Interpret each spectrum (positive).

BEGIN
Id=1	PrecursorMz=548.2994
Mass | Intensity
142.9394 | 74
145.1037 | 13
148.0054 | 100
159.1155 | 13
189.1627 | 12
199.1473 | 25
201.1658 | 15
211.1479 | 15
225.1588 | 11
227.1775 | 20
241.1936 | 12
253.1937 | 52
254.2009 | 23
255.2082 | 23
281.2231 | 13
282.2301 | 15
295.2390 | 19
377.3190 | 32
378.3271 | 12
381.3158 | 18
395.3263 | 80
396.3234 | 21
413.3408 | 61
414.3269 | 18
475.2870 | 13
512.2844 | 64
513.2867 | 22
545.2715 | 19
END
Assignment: Ion C28H47NNaO6S+, likely [M+Na]+ of C28H47NO6S; structure open. This scan alone may not settle the call. Confidence 0.79. Retention 5.1 min.
Assigned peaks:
- 145.1037: C8H17S+
- 148.0054: C4H6NO3S+
- 199.1473: C15H19+
- 211.1479: C16H19+
- 396.3234: C25H43NNaO+ loss of C3H4O5S
- 413.3408: C26H46NaO2+ loss of C2HNO4S
Ranked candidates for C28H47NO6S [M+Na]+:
- 25% CC(CCC=CC(=O)NCCS(=O)(=O)O)C1CCC2C3C(O)CC4CC(O)CCC4(C)C3CCC12C
- 6% CC(C=CC(C)C1CCC2C3C(O)CC4CC(O)CCC4(C)C3CCC12C)C(=O)NCCS(=O)(=O)O (in silico)
- 69% none of these

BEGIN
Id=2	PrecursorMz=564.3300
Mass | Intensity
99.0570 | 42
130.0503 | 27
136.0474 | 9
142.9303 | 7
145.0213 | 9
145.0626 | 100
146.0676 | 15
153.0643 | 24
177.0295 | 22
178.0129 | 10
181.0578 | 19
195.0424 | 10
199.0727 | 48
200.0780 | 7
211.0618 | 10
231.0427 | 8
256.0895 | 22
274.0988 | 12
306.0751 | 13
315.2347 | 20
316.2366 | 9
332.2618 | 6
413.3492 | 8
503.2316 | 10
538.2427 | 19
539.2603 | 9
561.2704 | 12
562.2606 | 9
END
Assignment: Ion C29H51NNaO6S+, likely [M+Na]+ of C29H51NO6S; structure open. This scan alone may not settle the call. Confidence 0.78. Retention 5.2 min.
Assigned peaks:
- 130.0503: C5H8NO3+
- 145.0626: C8H10NaO+
- 199.0727: C11H12NaO2+
- 315.2347: C18H35O2S+
- 332.2618: C18H38NO2S+

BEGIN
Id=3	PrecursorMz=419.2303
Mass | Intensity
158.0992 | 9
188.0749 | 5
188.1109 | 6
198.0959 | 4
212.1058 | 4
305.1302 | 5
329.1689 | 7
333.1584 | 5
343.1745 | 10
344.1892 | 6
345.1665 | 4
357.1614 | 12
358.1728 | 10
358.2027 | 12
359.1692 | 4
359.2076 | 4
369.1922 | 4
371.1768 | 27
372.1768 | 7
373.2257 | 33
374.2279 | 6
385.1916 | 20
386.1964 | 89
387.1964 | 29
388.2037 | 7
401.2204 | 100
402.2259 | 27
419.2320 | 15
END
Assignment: Composition C26H31N2O3+; not identified further. Retention 6.0 min.

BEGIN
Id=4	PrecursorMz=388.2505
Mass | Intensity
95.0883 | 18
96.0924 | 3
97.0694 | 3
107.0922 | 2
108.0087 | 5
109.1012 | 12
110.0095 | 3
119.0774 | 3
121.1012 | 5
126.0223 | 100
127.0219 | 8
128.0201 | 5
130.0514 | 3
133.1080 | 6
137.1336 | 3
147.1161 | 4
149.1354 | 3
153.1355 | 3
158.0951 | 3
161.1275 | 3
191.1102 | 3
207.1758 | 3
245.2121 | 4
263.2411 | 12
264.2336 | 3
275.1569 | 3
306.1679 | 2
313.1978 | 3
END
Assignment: Likely the lipid FA 18:2 amide of taurine (C20H37NO4S, [M+H]+). This scan alone may not settle the call. Confidence 0.71. Retention 6.3 min.
Assigned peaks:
- 109.1012: C8H13+
- 121.1012: C9H13+
- 126.0223: C2H8NO3S+
- 127.0219: C6H7OS+
- 245.2121: C14H29O3+ loss of C6H9NOS

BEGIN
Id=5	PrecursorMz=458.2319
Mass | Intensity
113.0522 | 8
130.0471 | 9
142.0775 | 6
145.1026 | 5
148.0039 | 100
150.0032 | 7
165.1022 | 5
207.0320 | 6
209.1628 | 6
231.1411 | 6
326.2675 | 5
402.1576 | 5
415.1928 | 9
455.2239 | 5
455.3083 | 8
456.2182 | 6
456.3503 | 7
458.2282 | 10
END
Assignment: Tentatively the lipid FA 22:6 amide of taurine (C24H37NO4S, [M+Na]+). This ion alone may not settle the call. Confidence 0.61. Retention 6.4 min.
Assigned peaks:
- 130.0471: C3H9NNaO3+
- 231.1411: C12H23O2S+
- 415.1928: C22H32NaO4S+ loss of C2H5N
- 458.2282: C24H37NNaO4S+ precursor

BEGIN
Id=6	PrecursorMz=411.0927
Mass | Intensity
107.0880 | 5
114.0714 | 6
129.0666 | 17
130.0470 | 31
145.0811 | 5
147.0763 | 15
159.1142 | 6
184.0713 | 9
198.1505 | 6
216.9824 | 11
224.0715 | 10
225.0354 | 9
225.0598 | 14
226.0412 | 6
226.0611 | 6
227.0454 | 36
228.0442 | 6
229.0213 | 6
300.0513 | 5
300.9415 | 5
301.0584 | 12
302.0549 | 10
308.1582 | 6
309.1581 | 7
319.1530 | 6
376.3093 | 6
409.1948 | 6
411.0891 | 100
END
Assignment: Fragments with one fitting formula: 147.0763 C5H11N2O3+. No confident formula. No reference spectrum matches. Retention 6.4 min.

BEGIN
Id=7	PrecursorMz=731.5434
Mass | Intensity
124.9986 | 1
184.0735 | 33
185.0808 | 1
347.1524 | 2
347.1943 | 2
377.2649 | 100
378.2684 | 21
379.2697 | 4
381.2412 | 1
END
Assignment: Tentative formulas, best first: C38H76N4O7P+ (100% of fragment height). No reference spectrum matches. Retention 6.9 min.

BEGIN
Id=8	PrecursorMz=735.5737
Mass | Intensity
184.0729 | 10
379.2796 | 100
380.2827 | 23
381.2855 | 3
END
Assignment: Composition C42H80NaO8+; not identified further. Retention 7.2 min.

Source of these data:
Source given for the study: animalia
Mass spectrometer: maXis
Preparation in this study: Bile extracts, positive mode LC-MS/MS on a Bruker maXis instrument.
Method: positive mode LC-MS/MS, maXis
Material: bile
Study: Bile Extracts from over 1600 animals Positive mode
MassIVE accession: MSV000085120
